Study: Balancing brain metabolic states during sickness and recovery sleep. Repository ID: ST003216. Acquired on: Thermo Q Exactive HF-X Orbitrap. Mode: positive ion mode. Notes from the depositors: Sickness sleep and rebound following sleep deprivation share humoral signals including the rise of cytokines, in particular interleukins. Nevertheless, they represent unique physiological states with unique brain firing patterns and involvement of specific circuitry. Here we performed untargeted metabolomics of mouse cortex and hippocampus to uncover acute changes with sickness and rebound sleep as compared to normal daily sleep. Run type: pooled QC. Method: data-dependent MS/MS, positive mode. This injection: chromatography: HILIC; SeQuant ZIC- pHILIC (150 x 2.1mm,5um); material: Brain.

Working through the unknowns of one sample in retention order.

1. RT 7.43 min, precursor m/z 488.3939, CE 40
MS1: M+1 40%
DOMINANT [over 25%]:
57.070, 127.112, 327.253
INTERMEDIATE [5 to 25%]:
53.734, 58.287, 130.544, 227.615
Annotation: Best ion formula, uncertain: C27H54NO6+.
Peak assignments: 57.070 = C4H9+; 127.112 = C8H15O+; 327.253 = C19H35O4+ (loss of C8H19NO2)

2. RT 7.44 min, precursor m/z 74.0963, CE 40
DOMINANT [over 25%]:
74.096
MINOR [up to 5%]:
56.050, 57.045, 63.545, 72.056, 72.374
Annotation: Composition C4H12N+; not identified further. The spectrum may be mixed.

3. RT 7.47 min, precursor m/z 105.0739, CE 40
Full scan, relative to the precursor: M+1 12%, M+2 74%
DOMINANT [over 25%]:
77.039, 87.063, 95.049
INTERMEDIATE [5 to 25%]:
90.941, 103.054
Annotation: Best ion formula, uncertain: C4H10NO2+. The selected precursor is its M+1 isotope peak.

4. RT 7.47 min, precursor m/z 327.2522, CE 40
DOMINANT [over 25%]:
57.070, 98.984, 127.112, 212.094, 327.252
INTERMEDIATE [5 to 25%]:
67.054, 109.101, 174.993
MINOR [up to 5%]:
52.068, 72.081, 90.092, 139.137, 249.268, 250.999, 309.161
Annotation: Composition C19H35O4+; not identified further. May be an in-source fragment. Some main peaks are unassigned, so the spectrum may be mixed. The spectrum may be mixed.

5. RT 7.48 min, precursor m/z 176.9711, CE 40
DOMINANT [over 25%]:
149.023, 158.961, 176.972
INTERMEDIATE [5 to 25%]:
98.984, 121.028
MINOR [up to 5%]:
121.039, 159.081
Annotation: Best ion formula, uncertain: CH7O6P2+. The call may need more than this one scan. The spectrum may be mixed.

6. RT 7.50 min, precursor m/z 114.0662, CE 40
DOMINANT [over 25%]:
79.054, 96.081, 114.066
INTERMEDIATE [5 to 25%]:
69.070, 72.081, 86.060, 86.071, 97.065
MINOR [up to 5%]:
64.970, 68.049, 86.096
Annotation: Best ion formula, uncertain: C4H8N3O+. The call may need more than this one scan. The spectrum may be mixed.

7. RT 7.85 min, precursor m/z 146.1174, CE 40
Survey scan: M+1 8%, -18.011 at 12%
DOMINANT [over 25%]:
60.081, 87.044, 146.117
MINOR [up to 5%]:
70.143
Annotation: Composition C7H16NO2+; not identified further. (p = 1.00).
Peak assignments: 60.081 = C3H10N+ (loss of C4H6O2); 87.044 = C4H7O2+ (loss of C3H9N); 146.117 = precursor
Possible structures for C7H16NO2 [M]+ (probability): Deoxycarnitine, C[N+](C)(C)CCCC(=O)O 0.41; Acetylcholine, CC(=O)OCC[N+](C)(C)C 0.32; other 0.27

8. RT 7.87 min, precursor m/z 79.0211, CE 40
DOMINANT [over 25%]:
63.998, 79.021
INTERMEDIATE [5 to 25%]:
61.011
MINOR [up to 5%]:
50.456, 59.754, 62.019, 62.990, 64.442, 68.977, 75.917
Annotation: [M+H]+ of C2H6OS; probably Dimethyl sulfoxide, C[S+](C)[O-] or a near isomer. (p = 0.78).
Peak assignments: 61.011 = C2H5S+ (loss of H2O); 62.990 = CH3OS+ (loss of CH4); 79.021 = precursor
Possible structures for C2H6OS [M+H]+ (probability): Dimethyl sulfoxide, C[S+](C)[O-] 0.39; other 0.61

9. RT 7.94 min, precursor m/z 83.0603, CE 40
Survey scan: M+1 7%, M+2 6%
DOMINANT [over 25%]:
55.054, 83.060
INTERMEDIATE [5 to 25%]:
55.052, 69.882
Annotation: C4H7N2+; most likely C4H6N2 as [M+H]+. No structure assigned.

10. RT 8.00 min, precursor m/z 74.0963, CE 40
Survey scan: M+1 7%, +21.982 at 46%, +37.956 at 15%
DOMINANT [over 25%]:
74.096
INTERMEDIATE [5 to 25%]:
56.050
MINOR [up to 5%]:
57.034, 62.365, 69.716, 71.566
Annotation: Composition C4H12N+; not identified further.

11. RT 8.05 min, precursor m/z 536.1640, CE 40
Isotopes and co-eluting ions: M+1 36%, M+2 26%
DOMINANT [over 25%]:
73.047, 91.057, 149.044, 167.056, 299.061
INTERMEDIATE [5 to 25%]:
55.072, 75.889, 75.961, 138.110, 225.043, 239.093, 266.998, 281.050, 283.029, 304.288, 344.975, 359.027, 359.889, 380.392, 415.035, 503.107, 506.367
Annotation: Small ions: 167.056 C6H7N4O2+, 149.044 C5H9O5+.

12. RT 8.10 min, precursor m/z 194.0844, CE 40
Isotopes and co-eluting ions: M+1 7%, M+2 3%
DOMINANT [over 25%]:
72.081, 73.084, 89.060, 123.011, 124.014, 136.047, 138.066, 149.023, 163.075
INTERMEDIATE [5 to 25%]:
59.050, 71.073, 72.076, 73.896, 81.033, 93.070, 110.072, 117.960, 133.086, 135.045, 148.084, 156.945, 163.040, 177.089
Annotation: Best ion formula, uncertain: C7H16NO3S+. Some main peaks are unassigned, so the spectrum may be mixed.

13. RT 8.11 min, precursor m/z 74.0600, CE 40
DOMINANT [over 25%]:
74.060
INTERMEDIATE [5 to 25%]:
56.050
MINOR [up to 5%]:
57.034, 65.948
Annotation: C3H8NO+; most likely C3H7NO as [M+H]+. No structure assigned. A better scan would help confirm this. (p = 0.85) The spectrum may be mixed.
Peak assignments: 56.050 = C3H6N+ (loss of H2O); 57.034 = C3H5O+ (loss of NH3); 74.060 = precursor
Possible structures for C3H7NO [M+H]+ (probability): Aminoacetone, CC(=O)CN 0.46; other 0.54

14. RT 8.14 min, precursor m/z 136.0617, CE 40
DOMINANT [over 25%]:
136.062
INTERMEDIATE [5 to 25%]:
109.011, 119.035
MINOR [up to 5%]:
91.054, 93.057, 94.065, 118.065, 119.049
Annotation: Composition C5H6N5+; not identified further. A better scan would help confirm this. The spectrum may be mixed.

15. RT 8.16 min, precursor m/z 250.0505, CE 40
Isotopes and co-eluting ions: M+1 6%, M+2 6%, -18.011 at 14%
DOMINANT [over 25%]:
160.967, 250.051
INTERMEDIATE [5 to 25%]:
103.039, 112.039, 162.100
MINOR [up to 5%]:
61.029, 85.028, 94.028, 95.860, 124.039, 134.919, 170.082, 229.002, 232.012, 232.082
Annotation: Best ion formula, uncertain: C7H17KNO4S+. This ion alone may not settle the call. (p = 0.88).
Peak assignments: 61.029 = C2H5O2+ (loss of C5H12KNO2S); 85.028 = C4H5O2+ (loss of C3H12KNO2S); 94.028 = C5H4NO+ (loss of C2H13KO3S); 103.039 = C4H7O3+ (loss of C3H10KNOS); 112.039 = C5H6NO2+ (loss of C2H11KO2S); 160.967 = C3H6KO3S+ (loss of C4H11NO); 250.051 = precursor

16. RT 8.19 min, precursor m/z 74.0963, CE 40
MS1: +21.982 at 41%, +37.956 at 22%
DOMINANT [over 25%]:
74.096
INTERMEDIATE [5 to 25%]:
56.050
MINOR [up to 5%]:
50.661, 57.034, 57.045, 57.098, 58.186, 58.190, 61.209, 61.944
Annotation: Composition C4H12N+; not identified further.

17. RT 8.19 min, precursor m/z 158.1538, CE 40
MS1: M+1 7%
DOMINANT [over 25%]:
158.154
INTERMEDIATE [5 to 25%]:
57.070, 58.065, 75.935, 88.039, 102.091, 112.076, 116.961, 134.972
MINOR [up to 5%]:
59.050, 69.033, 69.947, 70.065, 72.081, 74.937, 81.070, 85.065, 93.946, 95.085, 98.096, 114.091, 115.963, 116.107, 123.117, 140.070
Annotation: Best ion formula, uncertain: C9H20NO+. (p = 0.59).
Peak assignments: 57.070 = C4H9+ (loss of C5H11NO); 58.065 = C3H8N+ (loss of C6H12O); 59.050 = C3H7O+ (loss of C6H13N); 69.033 = C4H5O+ (loss of C5H15N); 70.065 = C4H8N+ (loss of C5H12O); 72.081 = C4H10N+ (loss of C5H10O); 81.070 = C6H9+ (loss of C3H11NO); 85.065 = C5H9O+ (loss of C4H11N); 95.085 = C7H11+ (loss of C2H9NO); 98.096 = C6H12N+ (loss of C3H8O); 102.091 = C5H12NO+ (loss of C4H8); 114.091 = C6H12NO+ (loss of C3H8); 116.107 = C6H14NO+ (loss of C3H6); 123.117 = C9H15+ (loss of H2O + NH3); 158.154 = precursor

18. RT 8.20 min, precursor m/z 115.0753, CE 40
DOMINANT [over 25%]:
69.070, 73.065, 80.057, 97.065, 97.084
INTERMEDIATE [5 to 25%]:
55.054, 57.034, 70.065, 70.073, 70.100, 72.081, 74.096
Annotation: Losses from the precursor: H2O to 97.065, CH2O2 to 69.070. Small ions: 97.065 C6H9O+, 73.065 C4H9O+, 70.065 C4H8N+, 69.070 C5H9+, 57.034 C3H5O+, 55.054 C4H7+. The spectrum may be mixed.

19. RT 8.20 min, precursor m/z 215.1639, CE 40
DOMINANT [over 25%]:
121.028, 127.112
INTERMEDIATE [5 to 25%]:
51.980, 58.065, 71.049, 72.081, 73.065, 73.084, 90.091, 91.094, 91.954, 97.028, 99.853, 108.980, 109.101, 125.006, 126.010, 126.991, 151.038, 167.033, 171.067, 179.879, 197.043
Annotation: Best ion formula, uncertain: C12H23O3+. The call may need more than this one scan. The spectrum may be mixed.
